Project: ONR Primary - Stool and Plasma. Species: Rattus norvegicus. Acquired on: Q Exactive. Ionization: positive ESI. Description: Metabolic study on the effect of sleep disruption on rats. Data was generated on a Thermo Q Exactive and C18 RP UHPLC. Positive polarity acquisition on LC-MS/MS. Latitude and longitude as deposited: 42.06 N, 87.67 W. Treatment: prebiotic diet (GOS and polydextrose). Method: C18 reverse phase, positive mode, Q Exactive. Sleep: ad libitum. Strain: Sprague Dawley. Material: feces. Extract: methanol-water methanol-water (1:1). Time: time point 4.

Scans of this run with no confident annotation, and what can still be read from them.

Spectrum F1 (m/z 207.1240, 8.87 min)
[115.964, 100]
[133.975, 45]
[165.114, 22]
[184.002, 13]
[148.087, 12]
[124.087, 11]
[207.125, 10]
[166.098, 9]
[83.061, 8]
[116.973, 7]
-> The ion is C10H15N4O+. Another ion of the same compound would help confirm this. Much of the strong signal is not assigned to this ion.

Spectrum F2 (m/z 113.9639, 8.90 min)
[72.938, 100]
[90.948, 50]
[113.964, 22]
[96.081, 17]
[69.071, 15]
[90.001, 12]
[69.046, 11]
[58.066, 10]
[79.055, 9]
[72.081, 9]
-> Reads as iron adduct ion (FeC2H4NO+).

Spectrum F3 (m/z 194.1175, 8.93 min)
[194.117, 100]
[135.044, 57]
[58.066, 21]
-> [M]+ of C11H16NO2; best candidate, uncertain: (4-carboxyphenyl)methyl-trimethylazanium, C[N+](C)(C)Cc1ccc(C(=O)O)cc1.
Peaks: 58.066: C3H8N+; 135.044: C8H7O2+ (C3H9N lost); 194.117: C11H16NO2+ (precursor)
Candidates for C11H16NO2 [M]+, with the chance of each: (4-carboxyphenyl)methyl-trimethylazanium, C[N+](C)(C)Cc1ccc(C(=O)O)cc1, p=58%; (3-carboxyphenyl)methyl-trimethylazanium, C[N+](C)(C)Cc1cccc(C(=O)O)c1, p=6%; something else, p=36%

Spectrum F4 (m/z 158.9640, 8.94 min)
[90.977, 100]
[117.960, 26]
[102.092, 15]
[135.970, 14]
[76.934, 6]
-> Reads as inorganic or metal-containing ion.

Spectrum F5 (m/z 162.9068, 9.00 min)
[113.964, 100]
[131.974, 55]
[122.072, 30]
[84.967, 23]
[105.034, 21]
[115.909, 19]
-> Reads as inorganic or metal-containing ion.

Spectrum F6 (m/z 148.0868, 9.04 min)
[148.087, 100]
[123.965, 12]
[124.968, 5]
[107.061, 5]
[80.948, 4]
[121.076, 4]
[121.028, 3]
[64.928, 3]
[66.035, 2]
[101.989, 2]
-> Ion formula probably C8H10N3+.

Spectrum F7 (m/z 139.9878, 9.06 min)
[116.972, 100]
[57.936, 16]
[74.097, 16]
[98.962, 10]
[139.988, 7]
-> Reads as inorganic or metal-containing ion. This scan alone may not settle the call.

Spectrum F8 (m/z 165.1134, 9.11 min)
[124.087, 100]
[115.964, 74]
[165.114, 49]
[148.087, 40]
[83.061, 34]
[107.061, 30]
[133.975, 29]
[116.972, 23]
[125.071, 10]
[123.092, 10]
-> Ion formula probably C8H13N4+.
Peaks: 83.061: C4H7N2+ (C4H6N2 lost); 107.061: C6H7N2+ (C2H6N2 lost); 123.092: C7H11N2+ (CH2N2 lost); 124.087: C6H10N3+ (C2H3N lost); 148.087: C8H10N3+ (NH3 lost); 165.114: C8H13N4+ (precursor)

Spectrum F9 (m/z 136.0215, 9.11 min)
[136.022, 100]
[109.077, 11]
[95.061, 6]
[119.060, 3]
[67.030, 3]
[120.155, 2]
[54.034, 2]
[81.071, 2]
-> No confident formula. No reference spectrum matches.

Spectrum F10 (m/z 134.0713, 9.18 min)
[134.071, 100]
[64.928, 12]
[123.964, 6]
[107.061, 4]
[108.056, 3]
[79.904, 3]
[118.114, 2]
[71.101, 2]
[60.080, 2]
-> The ion is C7H8N3+. This scan alone may not settle the call.

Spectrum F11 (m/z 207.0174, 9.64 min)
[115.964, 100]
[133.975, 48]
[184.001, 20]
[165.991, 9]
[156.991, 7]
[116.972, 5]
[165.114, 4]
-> Reads as inorganic or metal-containing ion. This scan alone may not settle the call.

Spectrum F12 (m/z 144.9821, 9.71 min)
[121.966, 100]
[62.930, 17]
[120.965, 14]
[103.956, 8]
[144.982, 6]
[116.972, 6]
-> Reads as inorganic or metal-containing ion.

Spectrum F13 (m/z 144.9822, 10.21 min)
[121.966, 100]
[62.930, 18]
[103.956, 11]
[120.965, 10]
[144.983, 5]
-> Reads as inorganic or metal-containing ion.

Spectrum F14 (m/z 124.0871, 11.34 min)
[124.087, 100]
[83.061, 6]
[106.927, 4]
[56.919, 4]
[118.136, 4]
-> The ion is C6H10N3+. This scan alone may not settle the call.

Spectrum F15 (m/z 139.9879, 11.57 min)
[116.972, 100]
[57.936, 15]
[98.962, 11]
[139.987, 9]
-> Reads as inorganic or metal-containing ion. This scan alone may not settle the call.
